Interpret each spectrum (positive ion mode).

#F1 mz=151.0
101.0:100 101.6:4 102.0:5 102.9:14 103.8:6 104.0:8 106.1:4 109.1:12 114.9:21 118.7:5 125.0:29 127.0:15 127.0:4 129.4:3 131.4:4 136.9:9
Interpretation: Reads as inorganic or metal-containing ion. This scan alone may not settle the call. Elutes at 23.0 min.

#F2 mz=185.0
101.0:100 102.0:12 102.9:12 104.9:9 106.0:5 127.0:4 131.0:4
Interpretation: Reads as inorganic or metal-containing ion. This scan alone may not settle the call. Elutes at 23.4 min.

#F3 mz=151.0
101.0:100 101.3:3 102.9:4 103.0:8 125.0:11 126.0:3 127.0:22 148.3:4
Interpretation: Reads as inorganic or metal-containing ion. This scan alone may not settle the call. Elutes at 25.3 min.

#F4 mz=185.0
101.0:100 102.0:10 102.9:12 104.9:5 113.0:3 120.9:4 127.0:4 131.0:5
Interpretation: Reads as inorganic or metal-containing ion. This scan alone may not settle the call. Elutes at 26.6 min.

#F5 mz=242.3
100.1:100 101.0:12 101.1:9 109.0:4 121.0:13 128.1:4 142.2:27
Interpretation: Likely Tetrabutylammonium, CCCC[N+](CCCC)(CCCC)CCCC (C16H36N, [M]+). Class: Organonitrogen compounds. This scan alone may not settle the call. Elutes at 26.9 min.
Structure candidates for C16H36N [M]+, most likely first: Tetrabutylammonium, CCCC[N+](CCCC)(CCCC)CCCC, p=0.75; not listed, p=0.25

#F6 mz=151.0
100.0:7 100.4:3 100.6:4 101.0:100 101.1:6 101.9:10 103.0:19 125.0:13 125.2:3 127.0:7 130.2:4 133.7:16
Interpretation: Reads as inorganic or metal-containing ion. This scan alone may not settle the call. Elutes at 27.8 min.

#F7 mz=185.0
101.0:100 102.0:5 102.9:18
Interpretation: Reads as inorganic or metal-containing ion. This scan alone may not settle the call. Elutes at 30.8 min.

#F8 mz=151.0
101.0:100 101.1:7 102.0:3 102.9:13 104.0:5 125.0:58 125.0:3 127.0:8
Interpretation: Reads as inorganic or metal-containing ion. This scan alone may not settle the call. Elutes at 31.6 min.

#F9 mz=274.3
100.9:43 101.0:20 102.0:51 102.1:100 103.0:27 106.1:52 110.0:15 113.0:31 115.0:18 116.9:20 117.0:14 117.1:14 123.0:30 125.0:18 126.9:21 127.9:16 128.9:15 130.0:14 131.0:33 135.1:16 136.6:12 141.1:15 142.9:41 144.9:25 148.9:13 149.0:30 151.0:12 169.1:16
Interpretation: Composition C16H36NO2+; not identified further. This scan alone may not settle the call. Elutes at 33.8 min.

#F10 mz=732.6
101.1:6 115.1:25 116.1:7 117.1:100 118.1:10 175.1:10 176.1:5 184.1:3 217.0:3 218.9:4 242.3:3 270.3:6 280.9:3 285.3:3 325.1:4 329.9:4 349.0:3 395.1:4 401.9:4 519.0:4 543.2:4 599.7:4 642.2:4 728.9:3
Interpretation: Likely PPG (12), CC(O)COC(C)COC(C)COC(C)COC(C)COC(C)COC(C)COC(C)COC(C)COC(C)COC(C)COC(C)CO (C36H74O13, [M+NH4]+). Class: Organooxygen compounds. This scan alone may not settle the call. Elutes at 34.5 min.
Structure candidates for C36H74O13 [M+NH4]+, most likely first: PPG (12), CC(O)COC(C)COC(C)COC(C)COC(C)COC(C)COC(C)COC(C)COC(C)COC(C)COC(C)COC(C)CO, p=0.83; not listed, p=0.17

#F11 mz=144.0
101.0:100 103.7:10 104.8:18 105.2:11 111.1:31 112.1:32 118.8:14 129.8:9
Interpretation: Reads as inorganic or metal-containing ion. This scan alone may not settle the call. Elutes at 34.7 min.

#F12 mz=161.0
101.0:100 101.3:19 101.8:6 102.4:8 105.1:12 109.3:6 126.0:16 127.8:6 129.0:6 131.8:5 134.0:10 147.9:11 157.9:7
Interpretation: Reads as inorganic or metal-containing ion. This scan alone may not settle the call. Elutes at 35.1 min.

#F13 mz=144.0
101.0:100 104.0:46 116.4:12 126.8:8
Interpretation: Reads as inorganic or metal-containing ion. This scan alone may not settle the call. Elutes at 37.0 min.

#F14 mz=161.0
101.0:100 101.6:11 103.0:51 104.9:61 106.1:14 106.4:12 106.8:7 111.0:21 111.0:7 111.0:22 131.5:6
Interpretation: Reads as inorganic or metal-containing ion. This scan alone may not settle the call. Elutes at 37.2 min.

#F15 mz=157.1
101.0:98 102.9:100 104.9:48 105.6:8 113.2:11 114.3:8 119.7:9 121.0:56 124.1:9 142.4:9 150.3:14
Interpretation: Composition C6H14NaO3+; not identified further. This ion alone may not settle the call. Elutes at 39.5 min.

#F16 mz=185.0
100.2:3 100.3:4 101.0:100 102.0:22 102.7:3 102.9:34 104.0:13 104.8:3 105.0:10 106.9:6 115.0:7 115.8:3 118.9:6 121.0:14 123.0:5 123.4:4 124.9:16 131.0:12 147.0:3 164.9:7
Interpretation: Reads as inorganic or metal-containing ion. This scan alone may not settle the call. Elutes at 39.8 min.

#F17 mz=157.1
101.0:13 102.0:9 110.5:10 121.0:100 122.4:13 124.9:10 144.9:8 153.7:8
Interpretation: Best ion formula, uncertain: C6H14NaO3+. This ion alone may not settle the call. Elutes at 41.0 min.

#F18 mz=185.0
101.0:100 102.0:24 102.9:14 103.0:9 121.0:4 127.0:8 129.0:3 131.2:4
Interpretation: Reads as inorganic or metal-containing ion. This scan alone may not settle the call. Elutes at 41.5 min.

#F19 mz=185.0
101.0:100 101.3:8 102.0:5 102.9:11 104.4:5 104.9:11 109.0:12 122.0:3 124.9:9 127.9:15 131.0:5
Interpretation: Reads as inorganic or metal-containing ion. This scan alone may not settle the call. Elutes at 42.8 min.

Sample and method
Mass spectrometer: 6530 QTOF/MS
Run type: blank
Title: sildenafil citrate in vitro metabolism data at human, rat, mouse, monkey, dog microsome
